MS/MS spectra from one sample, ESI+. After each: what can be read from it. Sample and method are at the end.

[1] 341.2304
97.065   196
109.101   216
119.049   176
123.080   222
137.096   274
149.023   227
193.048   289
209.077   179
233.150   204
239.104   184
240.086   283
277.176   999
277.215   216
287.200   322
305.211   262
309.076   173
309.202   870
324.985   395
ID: Neutral losses: CH4O to 309.202, CH2O2 + H2O to 277.215. Small ions: 109.101 C8H13+. No formula scored well. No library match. Retention 434 s.

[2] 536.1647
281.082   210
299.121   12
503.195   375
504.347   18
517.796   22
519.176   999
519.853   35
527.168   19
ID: Likely siloxane background ion. This scan alone may not settle the call. Retention 479 s.

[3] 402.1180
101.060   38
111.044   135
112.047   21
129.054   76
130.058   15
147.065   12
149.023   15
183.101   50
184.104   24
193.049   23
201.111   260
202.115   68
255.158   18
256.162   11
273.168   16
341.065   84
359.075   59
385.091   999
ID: C20H20NO8+; most likely C20H16O8 as [M+NH4]+. No structure assigned. Retention 486 s.
Structure candidates for C20H16O8 [M+NH4]+, most likely first: O=C1OCCOC(=O)c2ccc(cc2)C(=O)OCCOC(=O)c2ccc1cc2, p=44%; O=C1OCCOC(=O)c2cccc(c2)C(=O)OCCOC(=O)c2cccc1c2, p=16%; other, p=40%
Fragment ions: 385.091 = C20H17O8+; 359.075 = C18H15O8+; 341.065 = C18H13O7+; 183.101 = C10H15O3+; 129.054 = C6H9O3+; 111.044 = C6H7O2+

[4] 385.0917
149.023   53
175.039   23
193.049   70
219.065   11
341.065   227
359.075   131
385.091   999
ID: [M+H]+ of C20H16O8; a weak lead is O=C1OCCOC(=O)c2ccc(cc2)C(=O)OCCOC(=O)c2ccc1cc2 or something close to it. Retention 493 s.
Structure candidates for C20H16O8 [M+H]+, most likely first: O=C1OCCOC(=O)c2ccc(cc2)C(=O)OCCOC(=O)c2ccc1cc2, p=49%; O=C1OCCOC(=O)c2cccc(c2)C(=O)OCCOC(=O)c2cccc1c2, p=5%; other, p=46%
Fragment ions: 385.091 = C20H17O8+ precursor; 359.075 = C18H15O8+; 341.065 = C18H13O7+; 219.065 = C12H11O4+; 193.049 = C10H9O4+; 175.039 = C10H7O3+; 149.023 = C8H5O3+

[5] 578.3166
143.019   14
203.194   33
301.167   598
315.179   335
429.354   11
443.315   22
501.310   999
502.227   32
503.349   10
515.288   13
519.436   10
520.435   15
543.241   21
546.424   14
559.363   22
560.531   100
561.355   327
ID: Composition C27H48NO12+; not identified further. This scan alone may not settle the call. Retention 511 s.

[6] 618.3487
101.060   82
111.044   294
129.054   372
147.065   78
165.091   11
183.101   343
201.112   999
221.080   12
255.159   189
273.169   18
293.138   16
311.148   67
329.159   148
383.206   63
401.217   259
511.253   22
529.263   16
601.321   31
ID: [M+NH4]+ of C30H48O12, probably (AA-BD)3 cyclic, O=C1CCCCC(=O)OCCCCOC(=O)CCCCC(=O)OCCCCOC(=O)CCCCC(=O)OCCCCO1. Class: Carboxylic acids and derivatives. Retention 529 s.
Structure candidates for C30H48O12 [M+NH4]+, most likely first: (AA-BD)3 cyclic, O=C1CCCCC(=O)OCCCCOC(=O)CCCCC(=O)OCCCCOC(=O)CCCCC(=O)OCCCCO1, p=82%; other, p=18%
Fragment ions: 401.217 = C20H33O8+; 383.206 = C20H31O7+; 329.159 = C16H25O7+; 311.148 = C16H23O6+; 255.159 = C14H23O4+; 201.112 = C10H17O4+; 183.101 = C10H15O3+; 147.065 = C6H11O4+; 129.054 = C6H9O3+; 111.044 = C6H7O2+; 101.060 = C5H9O2+

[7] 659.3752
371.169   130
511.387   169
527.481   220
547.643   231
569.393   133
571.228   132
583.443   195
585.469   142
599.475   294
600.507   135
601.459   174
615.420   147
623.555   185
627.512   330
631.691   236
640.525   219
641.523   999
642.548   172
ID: Composition C32H55N2O12+; not identified further. This ion alone may not settle the call. Much of the strong signal is not assigned to this ion. Retention 530 s.

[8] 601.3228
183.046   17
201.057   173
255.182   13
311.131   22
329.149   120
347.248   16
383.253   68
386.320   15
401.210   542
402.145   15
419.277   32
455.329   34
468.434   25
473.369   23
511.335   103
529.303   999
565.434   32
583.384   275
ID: Composition C30H49O12+; not identified further. This scan alone may not settle the call. Much of the strong signal is not assigned to this ion. Retention 534 s.

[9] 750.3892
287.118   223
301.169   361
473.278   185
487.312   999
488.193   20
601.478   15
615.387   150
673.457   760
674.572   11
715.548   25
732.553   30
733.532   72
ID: Composition C35H60NO16+; not identified further. This scan alone may not settle the call. Retention 557 s.

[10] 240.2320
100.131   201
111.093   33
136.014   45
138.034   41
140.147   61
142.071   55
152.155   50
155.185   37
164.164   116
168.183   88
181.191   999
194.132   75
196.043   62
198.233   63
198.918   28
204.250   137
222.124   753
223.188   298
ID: Ion formula probably C15H30NO+. Much of the strong signal is not assigned to this ion. Retention 561 s.

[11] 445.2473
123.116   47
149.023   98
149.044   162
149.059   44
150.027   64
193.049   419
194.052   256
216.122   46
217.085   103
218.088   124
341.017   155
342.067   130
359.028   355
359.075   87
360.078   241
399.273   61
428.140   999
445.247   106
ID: Likely siloxane background ion. This scan alone may not settle the call. Retention 563 s.

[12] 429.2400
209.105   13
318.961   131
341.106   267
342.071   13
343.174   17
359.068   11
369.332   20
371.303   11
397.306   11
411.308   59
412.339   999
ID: Likely siloxane background ion. This scan alone may not settle the call. Retention 565 s.

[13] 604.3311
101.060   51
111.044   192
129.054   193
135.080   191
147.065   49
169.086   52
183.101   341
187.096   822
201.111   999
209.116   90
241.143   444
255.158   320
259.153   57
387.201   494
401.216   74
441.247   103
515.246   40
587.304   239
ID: Ion formula probably C29H50NO12+. Retention 573 s.
Fragment ions: 587.304 = C29H47O12+; 441.247 = C23H37O8+; 401.216 = C20H33O8+; 387.201 = C19H31O8+; 259.153 = C13H23O5+; 255.158 = C14H23O4+; 241.143 = C13H21O4+; 209.116 = C12H17O3+; 201.111 = C10H17O4+; 187.096 = C9H15O4+; 183.101 = C10H15O3+; 169.086 = C9H13O3+; 147.065 = C6H11O4+; 135.080 = C9H11O+; 129.054 = C6H9O3+; 111.044 = C6H7O2+; 101.060 = C5H9O2+

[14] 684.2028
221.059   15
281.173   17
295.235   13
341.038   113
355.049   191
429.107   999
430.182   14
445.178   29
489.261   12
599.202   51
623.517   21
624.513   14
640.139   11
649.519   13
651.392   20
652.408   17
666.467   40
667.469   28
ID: Likely siloxane background ion. This scan alone may not settle the call. Retention 585 s.

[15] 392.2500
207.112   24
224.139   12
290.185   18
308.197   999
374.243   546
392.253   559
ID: Formula candidates: C19H35N3NaO4+ 0.10. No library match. Retention 589 s.

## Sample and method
Organism: Homo sapiens
Mass spectrometer: LTQ Orbitrap Velos
Sample: material: primary lung fibroblasts; treatment: icMERS-CoV infection; time: 0 h; method: lipidomics LC-MS/MS, HSST3 column, positive mode
Data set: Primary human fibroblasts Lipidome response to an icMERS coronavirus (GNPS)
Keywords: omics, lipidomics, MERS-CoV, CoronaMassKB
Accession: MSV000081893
